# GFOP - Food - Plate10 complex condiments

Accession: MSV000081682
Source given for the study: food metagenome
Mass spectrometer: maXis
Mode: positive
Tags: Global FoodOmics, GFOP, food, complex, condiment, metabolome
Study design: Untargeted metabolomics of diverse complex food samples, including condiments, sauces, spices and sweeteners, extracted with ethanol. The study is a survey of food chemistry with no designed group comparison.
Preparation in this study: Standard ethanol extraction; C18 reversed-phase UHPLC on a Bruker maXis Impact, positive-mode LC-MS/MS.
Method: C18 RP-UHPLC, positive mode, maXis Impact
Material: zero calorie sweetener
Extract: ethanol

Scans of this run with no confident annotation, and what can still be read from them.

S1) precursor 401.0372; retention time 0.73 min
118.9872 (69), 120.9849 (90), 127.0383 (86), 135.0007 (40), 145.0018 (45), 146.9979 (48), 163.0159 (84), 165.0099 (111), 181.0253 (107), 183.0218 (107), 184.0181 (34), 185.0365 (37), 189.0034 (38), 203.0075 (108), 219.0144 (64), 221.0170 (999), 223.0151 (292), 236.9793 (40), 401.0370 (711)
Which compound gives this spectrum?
[M+Na]+ of C12H20Cl2O9; a weak lead is OCC1OC(OC2(CCl)OC(CCl)C(O)C2O)C(O)C(O)C1O or something close to it. Another ion of the same compound would help confirm this. Confidence 0.51.
Peak assignments: 118.9872: C2H5ClNaO2+; 127.0383: C6H7O3+; 145.0018: C4H7ClNaO2+; 146.9979: C9H4Cl+; 165.0099: C9H6ClO+; 203.0075: C6H9ClNaO4+; 221.0170: C6H11ClNaO5+; 223.0151: C11H8ClO3+; 401.0370: precursor

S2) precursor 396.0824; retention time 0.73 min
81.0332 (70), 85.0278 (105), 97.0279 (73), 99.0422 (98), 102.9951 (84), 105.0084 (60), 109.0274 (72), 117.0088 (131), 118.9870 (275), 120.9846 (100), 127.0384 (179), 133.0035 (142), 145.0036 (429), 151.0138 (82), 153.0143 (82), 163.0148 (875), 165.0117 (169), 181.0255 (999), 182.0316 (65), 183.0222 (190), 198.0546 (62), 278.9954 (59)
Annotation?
Ion C12H24Cl2NO9+, likely [M+NH4]+ of C12H20Cl2O9; structure open. Confidence 0.89.
Candidates for C12H20Cl2O9 [M+NH4]+, with the chance of each: 0.17 OCC1OC(CCl)(OC2OC(CO)C(Cl)C(O)C2O)C(O)C1O; 0.12 OCC1OC(OC2(CO)OC(CCl)C(O)C2O)C(O)C(O)C1Cl; 0.09 OCC1OC(OC2(CCl)OC(CO)C(O)C2O)C(Cl)C(O)C1O; 0.08 OCC1OC(CCl)(OC2OC(CCl)C(O)C(O)C2O)C(O)C1O; 0.03 OCC1OC(OC2(CCl)OC(CO)C(O)C2O)C(O)C(Cl)C1O (in silico); 0.51 something else
Peak assignments: 81.0332: C5H5O+; 85.0278: C4H5O2+; 97.0279: C5H5O2+; 102.9951: C4H4ClO+; 105.0084: C4H6ClO+; 109.0274: C6H5O2+; 117.0088: C5H6ClO+; 127.0384: C6H7O3+; 133.0035: C5H6ClO2+; 145.0036: C6H6ClO2+; 151.0138: C5H8ClO3+; 163.0148: C6H8ClO3+; 181.0255: C6H10ClO4+

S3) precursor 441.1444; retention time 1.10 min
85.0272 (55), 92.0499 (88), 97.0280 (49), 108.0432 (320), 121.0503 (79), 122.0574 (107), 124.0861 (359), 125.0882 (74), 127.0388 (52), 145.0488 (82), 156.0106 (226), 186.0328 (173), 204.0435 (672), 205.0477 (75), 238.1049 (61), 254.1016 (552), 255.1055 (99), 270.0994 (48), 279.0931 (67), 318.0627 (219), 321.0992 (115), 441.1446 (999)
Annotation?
[M+H]+ of C18H24N4O7S, probably Cc1cc(C)nc(NS(=O)(=O)c2ccc(NC3OC(CO)C(O)C(O)C3O)cc2)n1. Confidence 0.76.
Candidates for C18H24N4O7S [M+H]+, with the chance of each: 0.76 Cc1cc(C)nc(NS(=O)(=O)c2ccc(NC3OC(CO)C(O)C(O)C3O)cc2)n1; 0.24 something else
Peak assignments: 85.0272: C4H5O2+; 92.0499: C6H6N+; 97.0280: C5H5O2+; 108.0432: C6H6NO+; 121.0503: C5H5N4+; 124.0861: C6H10N3+ (*Nc1nc(C)cc(C)n1); 127.0388: C6H7O3+; 156.0106: C6H6NO2S+; 254.1016: C12H16NO5+ (*c1ccc(NC2OC(CO)C(O)C(O)C2O)cc1); 270.0994: C9H20NO6S+; 318.0627: C12H16NO7S+ (*S(=O)(=O)c1ccc(NC2OC(CO)C(O)C(O)C2O)cc1); 441.1446: precursor

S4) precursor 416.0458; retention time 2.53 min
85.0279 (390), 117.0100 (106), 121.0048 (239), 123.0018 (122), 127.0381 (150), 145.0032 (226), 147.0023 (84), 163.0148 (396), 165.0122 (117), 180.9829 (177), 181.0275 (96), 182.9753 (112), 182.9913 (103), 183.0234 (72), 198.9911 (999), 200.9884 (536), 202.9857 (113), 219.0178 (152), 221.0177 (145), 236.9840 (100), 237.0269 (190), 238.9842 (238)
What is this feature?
Ion formula probably C12H23Cl3NO8+. What was isolated is the M+2 isotope of that ion. Confidence 0.57.

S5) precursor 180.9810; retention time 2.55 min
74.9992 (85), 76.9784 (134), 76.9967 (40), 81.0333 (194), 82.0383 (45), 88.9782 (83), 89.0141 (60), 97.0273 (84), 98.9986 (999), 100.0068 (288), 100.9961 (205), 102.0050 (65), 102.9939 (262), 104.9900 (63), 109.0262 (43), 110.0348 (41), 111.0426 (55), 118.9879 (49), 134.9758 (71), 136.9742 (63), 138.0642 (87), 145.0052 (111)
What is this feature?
Ion formula probably C6H7Cl2O2+. Confidence 0.87.
Peak assignments: 74.9992: C3H4Cl+; 76.9784: C2H2ClO+; 81.0333: C5H5O+ loss of CH2Cl2O; 88.9782: C3H2ClO+ loss of C3H5ClO; 89.0141: C4H6Cl+ loss of C2HClO2; 97.0273: C5H5O2+ loss of CH2Cl2; 98.9986: C5H4Cl+ loss of CH3ClO2; 102.9939: C4H4ClO+ loss of C2H3ClO; 111.0426: C6H7O2+ loss of Cl2; 118.9879: C4H4ClO2+ loss of C2H3Cl; 134.9758: C5H5Cl2+ loss of CH2O2; 145.0052: C6H6ClO2+ loss of HCl

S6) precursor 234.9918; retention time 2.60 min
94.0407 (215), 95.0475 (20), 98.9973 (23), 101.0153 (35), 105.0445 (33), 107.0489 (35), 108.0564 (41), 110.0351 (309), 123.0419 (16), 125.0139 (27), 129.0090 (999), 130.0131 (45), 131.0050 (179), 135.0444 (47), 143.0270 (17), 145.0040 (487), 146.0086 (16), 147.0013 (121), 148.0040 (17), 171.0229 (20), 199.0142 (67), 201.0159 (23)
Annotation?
Ion C9H9Cl2O3+, likely [M+H]+ of C9H8Cl2O3; structure open. Confidence 0.78.
Peak assignments: 129.0090: C6H6ClO+; 135.0444: C8H7O2+ loss of CH2Cl2O; 145.0040: C6H6ClO2+ loss of C3H3ClO; 199.0142: C9H8ClO3+ loss of HCl

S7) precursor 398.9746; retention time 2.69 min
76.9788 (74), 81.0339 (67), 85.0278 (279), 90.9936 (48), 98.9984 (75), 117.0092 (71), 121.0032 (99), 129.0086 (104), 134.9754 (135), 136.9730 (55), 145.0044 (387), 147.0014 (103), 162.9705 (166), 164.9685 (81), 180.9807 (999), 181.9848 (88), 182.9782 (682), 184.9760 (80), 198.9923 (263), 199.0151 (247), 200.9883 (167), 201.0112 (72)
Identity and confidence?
Fragments with one fitting formula: 85.0278 C4H5O2+, 81.0339 C5H5O+.

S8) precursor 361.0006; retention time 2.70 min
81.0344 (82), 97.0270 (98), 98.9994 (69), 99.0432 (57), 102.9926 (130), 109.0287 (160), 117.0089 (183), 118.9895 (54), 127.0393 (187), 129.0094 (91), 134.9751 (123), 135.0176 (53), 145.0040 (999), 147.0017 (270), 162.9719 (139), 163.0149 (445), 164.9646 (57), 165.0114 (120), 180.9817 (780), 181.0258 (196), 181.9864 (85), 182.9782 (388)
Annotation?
Ion C12H16Cl3O6+, likely [M+H]+ of C12H15Cl3O6; structure open. Confidence 0.71.
Candidates, with the chance of each: 0.12 Sucralose, OCC1OC(OC2(CCl)OC(CCl)C(O)C2O)C(O)C(O)C1Cl as [M+H-2H2O]+; 0.10 OC1C(OC2(CCl)OC(CCl)C3OC32)OC2COC1C2Cl as [M+H]+; 0.06 OCC1OC(OC2(CCl)OC(CCl)C3OC32)C(O)C(O)C1Cl as [M+H-H2O]+; 0.72 something else
Peak assignments: 97.0270: C5H5O2+; 98.9994: C5H4Cl+; 99.0432: C5H7O2+; 109.0287: C6H5O2+; 117.0089: C5H6ClO+; 118.9895: C4H4ClO2+; 127.0393: C6H7O3+; 129.0094: C6H6ClO+; 134.9751: C5H5Cl2+; 145.0040: C6H6ClO2+; 163.0149: C6H8ClO3+; 181.0258: C6H10ClO4+

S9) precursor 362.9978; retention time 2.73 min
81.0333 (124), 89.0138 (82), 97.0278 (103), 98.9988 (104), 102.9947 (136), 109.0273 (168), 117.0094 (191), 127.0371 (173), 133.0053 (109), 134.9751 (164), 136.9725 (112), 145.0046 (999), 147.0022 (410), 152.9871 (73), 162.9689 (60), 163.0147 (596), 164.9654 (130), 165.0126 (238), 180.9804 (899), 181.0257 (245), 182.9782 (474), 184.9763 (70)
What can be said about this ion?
Formula candidates: C12H9N2NaO8P+ 0.17.

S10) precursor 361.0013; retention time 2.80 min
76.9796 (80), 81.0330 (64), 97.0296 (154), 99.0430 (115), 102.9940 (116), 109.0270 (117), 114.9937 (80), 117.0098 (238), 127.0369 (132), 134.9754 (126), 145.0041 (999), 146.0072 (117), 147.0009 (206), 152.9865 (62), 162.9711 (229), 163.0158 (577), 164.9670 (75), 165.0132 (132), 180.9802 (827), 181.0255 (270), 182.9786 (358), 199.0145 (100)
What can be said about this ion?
Ion C12H16Cl3O6+, likely [M+H]+ of C12H15Cl3O6; structure open. Confidence 0.71.
Candidates, with the chance of each: 0.12 Sucralose, OCC1OC(OC2(CCl)OC(CCl)C(O)C2O)C(O)C(O)C1Cl as [M+H-2H2O]+; 0.10 OC1C(OC2(CCl)OC(CCl)C3OC32)OC2COC1C2Cl as [M+H]+; 0.06 OCC1OC(OC2(CCl)OC(CCl)C3OC32)C(O)C(O)C1Cl as [M+H-H2O]+; 0.72 something else
Peak assignments: 76.9796: C2H2ClO+; 81.0330: C5H5O+; 99.0430: C5H7O2+; 102.9940: C4H4ClO+; 109.0270: C6H5O2+; 114.9937: C5H4ClO+; 117.0098: C5H6ClO+; 134.9754: C5H5Cl2+; 145.0041: C6H6ClO2+; 152.9865: C5H7Cl2O+; 162.9711: C6H5Cl2O+; 180.9802: C6H7Cl2O2+; 181.0255: C6H10ClO4+; 199.0145: C9H8ClO3+

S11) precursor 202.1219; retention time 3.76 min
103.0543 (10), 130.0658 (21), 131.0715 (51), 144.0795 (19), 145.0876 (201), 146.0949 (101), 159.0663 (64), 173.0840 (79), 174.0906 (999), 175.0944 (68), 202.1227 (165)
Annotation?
[M+H]+ of C13H15NO; best candidate, uncertain: 6-ethoxy-2,4-dimethylquinoline, CCOc1ccc2nc(C)cc(C)c2c1. Confidence 0.53.
Candidates for C13H15NO [M+H]+, with the chance of each: 0.53 6-ethoxy-2,4-dimethylquinoline, CCOc1ccc2nc(C)cc(C)c2c1; 0.47 something else
Peak assignments: 146.0949: C10H12N+ loss of C3H4O; 174.0906: C11H12NO+ loss of C2H4; 202.1227: precursor

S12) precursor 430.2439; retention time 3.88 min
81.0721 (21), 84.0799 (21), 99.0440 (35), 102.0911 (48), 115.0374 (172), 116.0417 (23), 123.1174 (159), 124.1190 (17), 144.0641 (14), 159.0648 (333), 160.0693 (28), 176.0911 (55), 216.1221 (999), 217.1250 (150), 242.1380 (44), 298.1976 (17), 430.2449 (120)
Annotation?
[M+H]+ of C21H35NO8, probably COC(=O)CCC(=O)OCCN1C(C)(C)CC(OC(=O)CCC(=O)OC)CC1(C)C. Likely class: Carboxylic acids and derivatives. Confidence 0.78.
Candidates for C21H35NO8 [M+H]+, with the chance of each: 0.78 COC(=O)CCC(=O)OCCN1C(C)(C)CC(OC(=O)CCC(=O)OC)CC1(C)C; 0.22 something else
Peak assignments: 102.0911: C5H12NO+; 115.0374: C5H7O3+ (*C(=O)CCC(=O)OC); 123.1174: C9H15+; 159.0648: C7H11O4+ (*CCOC(=O)CCC(=O)OC); 176.0911: C7H14NO4+; 216.1221: C10H18NO4+; 242.1380: C12H20NO4+; 430.2449: precursor

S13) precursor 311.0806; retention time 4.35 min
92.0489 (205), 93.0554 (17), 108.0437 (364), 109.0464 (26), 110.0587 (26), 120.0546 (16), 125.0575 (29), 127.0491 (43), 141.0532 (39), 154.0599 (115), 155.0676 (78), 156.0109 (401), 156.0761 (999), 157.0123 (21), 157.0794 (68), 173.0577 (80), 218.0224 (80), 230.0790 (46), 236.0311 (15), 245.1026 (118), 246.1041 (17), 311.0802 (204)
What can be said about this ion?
[M+H]+ of C12H14N4O4S, probably Sulfadimethoxine, COc1cc(NS(=O)(=O)c2ccc(N)cc2)nc(OC)n1. Confidence 0.79.
Candidates for C12H14N4O4S [M+H]+, with the chance of each: 0.79 Sulfadimethoxine, COc1cc(NS(=O)(=O)c2ccc(N)cc2)nc(OC)n1; 0.09 sulphamoprine, COc1cc(OC)nc(NS(=O)(=O)c2ccc(N)cc2)n1; 0.05 Sulfadoxine, COc1ncnc(NS(=O)(=O)c2ccc(N)cc2)c1OC; 0.07 something else
Peak assignments: 92.0489: C6H6N+ (*c1ccc(N)cc1); 108.0437: C6H6NO+; 127.0491: C5H7N2O2+; 154.0599: C6H8N3O2+ (*Nc1cc(OC)nc(OC)n1); 156.0109: C6H6NO2S+ (*S(=O)(=O)c1ccc(N)cc1); 156.0761: C6H10N3O2+ (*Nc1cc(OC)nc(OC)n1); 218.0224: C6H8N3O4S+ (*S(=O)(=O)Nc1cc(OC)nc(OC)n1); 245.1026: C12H13N4O2+ loss of H2O2S; 311.0802: precursor

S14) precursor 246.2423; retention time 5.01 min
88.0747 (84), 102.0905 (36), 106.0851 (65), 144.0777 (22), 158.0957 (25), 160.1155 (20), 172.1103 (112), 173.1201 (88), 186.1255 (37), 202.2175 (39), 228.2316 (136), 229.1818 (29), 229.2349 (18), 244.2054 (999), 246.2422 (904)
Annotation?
Ion formula C14H32NO2+; adduct and structure open.

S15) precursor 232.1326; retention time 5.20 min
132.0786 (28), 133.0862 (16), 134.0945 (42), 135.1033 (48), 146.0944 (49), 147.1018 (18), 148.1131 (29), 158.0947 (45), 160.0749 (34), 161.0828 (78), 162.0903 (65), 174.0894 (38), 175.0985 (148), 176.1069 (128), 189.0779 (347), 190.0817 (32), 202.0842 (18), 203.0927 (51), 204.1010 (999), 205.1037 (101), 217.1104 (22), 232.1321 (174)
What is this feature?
Ion C14H18NO2+, likely [M+H]+ of C14H17NO2; structure open. Confidence 0.71.
Candidates for C14H17NO2 [M+H]+, with the chance of each: 0.17 6-ethoxy-2,2,4-trimethylquinolin-8-one, CCOC1=CC(=O)C2=NC(C)(C)C=C(C)C2=C1; 0.83 something else
Peak assignments: 134.0945: C9H12N+ loss of C5H6O2; 146.0944: C10H12N+ loss of C4H6O2; 158.0947: C11H12N+ loss of C3H6O2; 162.0903: C10H12NO+ loss of C4H6O; 176.1069: C11H14NO+ loss of C3H4O; 204.1010: C12H14NO2+ loss of C2H4; 232.1321: precursor
